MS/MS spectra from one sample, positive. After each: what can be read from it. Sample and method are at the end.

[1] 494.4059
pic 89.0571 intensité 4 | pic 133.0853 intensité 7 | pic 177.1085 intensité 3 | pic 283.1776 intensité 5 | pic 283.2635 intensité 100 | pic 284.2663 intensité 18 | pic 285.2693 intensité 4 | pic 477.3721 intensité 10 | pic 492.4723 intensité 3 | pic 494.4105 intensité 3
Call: Composition C26H56NO7+; not identified further. Some main peaks are unassigned, so the spectrum may be mixed. Retention time: 7.6 min.

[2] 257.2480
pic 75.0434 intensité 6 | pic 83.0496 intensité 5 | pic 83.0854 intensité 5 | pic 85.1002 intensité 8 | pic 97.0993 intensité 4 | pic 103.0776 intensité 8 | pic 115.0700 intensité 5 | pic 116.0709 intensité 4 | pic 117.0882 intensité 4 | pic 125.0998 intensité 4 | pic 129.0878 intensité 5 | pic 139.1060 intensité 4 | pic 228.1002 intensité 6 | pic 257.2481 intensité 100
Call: C16H33O2+; most likely C16H32O2 as [M+H]+. No structure assigned. Retention time: 7.6 min.

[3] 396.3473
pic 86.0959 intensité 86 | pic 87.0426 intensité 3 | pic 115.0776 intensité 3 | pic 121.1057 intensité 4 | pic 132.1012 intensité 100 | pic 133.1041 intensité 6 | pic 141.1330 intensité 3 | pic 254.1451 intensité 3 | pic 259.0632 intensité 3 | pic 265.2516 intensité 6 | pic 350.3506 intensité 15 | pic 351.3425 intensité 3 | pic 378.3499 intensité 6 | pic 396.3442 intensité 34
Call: C24H46NO3+; most likely C24H45NO3 as [M+H]+. No structure assigned. Likely class: Carboxylic acids and derivatives. (p = 0.95). Retention time: 7.7 min.
Peaks:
86.0959 = C5H12N+
132.1012 = C6H14NO2+
265.2516 = C18H33O+

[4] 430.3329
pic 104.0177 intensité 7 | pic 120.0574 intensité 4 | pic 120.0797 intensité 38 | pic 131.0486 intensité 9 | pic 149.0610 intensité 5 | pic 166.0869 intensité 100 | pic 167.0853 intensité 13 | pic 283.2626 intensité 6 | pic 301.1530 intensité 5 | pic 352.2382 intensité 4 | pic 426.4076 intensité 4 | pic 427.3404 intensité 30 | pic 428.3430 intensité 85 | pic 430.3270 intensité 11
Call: A weak lead: FA 18:1 amide of phenylalanine, C27H43NO3, [M+H]+. (p = 0.58). Retention time: 7.7 min.
Peaks:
120.0797 = C8H10N+
131.0486 = C9H7O+
166.0869 = C9H12NO2+
167.0853 = C13H11+
283.2626 = C18H35O2+
430.3270 = C27H44NO3+ (precursor)

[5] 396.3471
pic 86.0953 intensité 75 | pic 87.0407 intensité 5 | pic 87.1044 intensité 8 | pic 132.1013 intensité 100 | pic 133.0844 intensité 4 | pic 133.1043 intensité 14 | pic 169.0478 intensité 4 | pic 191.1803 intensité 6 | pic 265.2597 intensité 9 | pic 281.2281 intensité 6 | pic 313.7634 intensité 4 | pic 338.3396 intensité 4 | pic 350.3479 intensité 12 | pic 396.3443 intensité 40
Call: Likely the lipid FA 18:1 amide of leucine (C24H45NO3, [M+H]+). This scan alone may not settle the call. (p = 0.71). Retention time: 7.7 min.
Peaks:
86.0953 = C5H12N+
132.1013 = C6H14NO2+
338.3396 = C22H44NO+ (C2H2O2 lost)
396.3443 = C24H46NO3+ (precursor)

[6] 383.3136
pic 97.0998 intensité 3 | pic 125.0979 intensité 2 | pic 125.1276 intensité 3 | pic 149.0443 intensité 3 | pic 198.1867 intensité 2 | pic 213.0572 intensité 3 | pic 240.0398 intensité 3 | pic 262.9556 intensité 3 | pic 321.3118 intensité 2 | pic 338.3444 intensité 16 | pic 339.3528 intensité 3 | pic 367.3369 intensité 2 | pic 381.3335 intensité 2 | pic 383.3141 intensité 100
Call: Tentative composition C21H44NaO4+. Another ion of the same compound would help confirm this. Retention time: 7.7 min.

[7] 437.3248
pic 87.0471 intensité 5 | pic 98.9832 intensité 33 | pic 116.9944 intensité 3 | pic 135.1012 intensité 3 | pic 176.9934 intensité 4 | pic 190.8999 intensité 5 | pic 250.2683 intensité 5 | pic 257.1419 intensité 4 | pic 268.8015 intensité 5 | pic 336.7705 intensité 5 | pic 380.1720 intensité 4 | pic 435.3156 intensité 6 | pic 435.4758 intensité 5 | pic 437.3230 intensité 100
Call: Tentative composition C24H46NaO5+. Another ion of the same compound would help confirm this. Retention time: 7.8 min.

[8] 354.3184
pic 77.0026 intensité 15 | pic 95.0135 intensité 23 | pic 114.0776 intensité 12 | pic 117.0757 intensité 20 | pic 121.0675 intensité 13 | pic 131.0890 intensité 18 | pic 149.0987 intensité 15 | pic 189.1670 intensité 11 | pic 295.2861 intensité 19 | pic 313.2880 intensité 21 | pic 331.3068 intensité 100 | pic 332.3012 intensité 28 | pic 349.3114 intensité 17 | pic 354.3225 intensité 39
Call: Small ions: 95.0135 C5H3O2+. Retention time: 7.9 min.

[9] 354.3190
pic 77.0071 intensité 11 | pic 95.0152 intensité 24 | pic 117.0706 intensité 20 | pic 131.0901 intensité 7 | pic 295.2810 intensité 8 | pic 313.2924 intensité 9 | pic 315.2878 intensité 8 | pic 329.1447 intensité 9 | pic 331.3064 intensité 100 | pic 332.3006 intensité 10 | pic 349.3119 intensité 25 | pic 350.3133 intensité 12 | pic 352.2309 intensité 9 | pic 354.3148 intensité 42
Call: Small ions: 117.0706 C9H9+. Retention time: 7.9 min.

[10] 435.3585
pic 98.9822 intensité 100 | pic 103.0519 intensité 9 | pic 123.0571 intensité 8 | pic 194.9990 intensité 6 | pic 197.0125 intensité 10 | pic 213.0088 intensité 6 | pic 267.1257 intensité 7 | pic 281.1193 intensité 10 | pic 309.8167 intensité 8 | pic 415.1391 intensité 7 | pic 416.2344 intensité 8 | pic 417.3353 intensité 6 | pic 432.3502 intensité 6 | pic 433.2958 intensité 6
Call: Composition C24H52O4P+; not identified further. This scan alone may not settle the call. Some main peaks are unassigned, so the spectrum may be mixed. Retention time: 7.9 min.

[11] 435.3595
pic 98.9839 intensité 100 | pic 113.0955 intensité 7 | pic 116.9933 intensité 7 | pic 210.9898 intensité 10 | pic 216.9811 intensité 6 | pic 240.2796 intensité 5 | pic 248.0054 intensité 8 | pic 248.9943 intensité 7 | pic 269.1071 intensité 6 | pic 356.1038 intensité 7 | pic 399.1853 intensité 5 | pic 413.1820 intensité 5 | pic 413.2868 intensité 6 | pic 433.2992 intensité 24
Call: [M+H]+ of C24H51O4P; best candidate, uncertain: Tris(2-ethylhexyl)phosphate, CCCCC(CC)COP(=O)(OCC(CC)CCCC)OCC(CC)CCCC. Likely class: Organic phosphoric acids and derivatives. (p = 0.62). Retention time: 8.0 min.
Peaks:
98.9839 = H4O4P+
113.0955 = C7H13O+
Ranked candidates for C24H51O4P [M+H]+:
Tris(2-ethylhexyl)phosphate, CCCCC(CC)COP(=O)(OCC(CC)CCCC)OCC(CC)CCCC, p=0.62
dodecyl dihexyl phosphate, CCCCCCCCCCCCOP(=O)(OCCCCCC)OCCCCCC, p=0.05
not listed, p=0.33

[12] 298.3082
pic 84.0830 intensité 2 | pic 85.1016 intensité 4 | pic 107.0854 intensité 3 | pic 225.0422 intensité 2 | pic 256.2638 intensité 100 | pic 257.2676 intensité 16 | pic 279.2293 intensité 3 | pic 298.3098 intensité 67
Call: C19H40NO+; most likely C19H39NO as [M+H]+. No structure assigned. (p = 0.88). Retention time: 8.0 min.
Peaks:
256.2638 = C16H34NO+ (C3H6 lost)
298.3098 = C19H40NO+ (precursor)

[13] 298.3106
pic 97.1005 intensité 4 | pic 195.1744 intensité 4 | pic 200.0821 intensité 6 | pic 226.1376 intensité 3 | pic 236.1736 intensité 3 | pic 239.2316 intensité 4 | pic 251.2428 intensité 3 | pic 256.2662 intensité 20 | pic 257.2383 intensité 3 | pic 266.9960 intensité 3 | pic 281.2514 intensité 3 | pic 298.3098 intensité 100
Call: Tentative composition C19H40NO+. Retention time: 8.0 min.

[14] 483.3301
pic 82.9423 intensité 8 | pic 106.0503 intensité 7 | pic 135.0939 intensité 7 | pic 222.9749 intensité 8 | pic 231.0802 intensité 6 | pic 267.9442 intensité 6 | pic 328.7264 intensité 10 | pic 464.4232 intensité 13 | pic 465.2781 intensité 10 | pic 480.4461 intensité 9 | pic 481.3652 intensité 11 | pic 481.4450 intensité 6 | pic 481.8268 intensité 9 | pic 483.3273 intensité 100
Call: Tentative composition C25H48NaO7+. Another ion of the same compound would help confirm this. Retention time: 8.0 min.

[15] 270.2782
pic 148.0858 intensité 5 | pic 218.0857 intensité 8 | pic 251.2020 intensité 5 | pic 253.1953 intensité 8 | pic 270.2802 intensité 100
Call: Tentative composition C17H36NO+. This scan alone may not settle the call. Retention time: 8.1 min.

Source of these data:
Source: Homo sapiens
Acquired on: maXis
Study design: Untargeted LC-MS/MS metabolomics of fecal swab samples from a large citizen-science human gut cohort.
Material: feces
Extract: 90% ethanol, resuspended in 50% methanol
Clinical group: healthy
Study: AmericanGut3K dataset
Keywords: Fecal
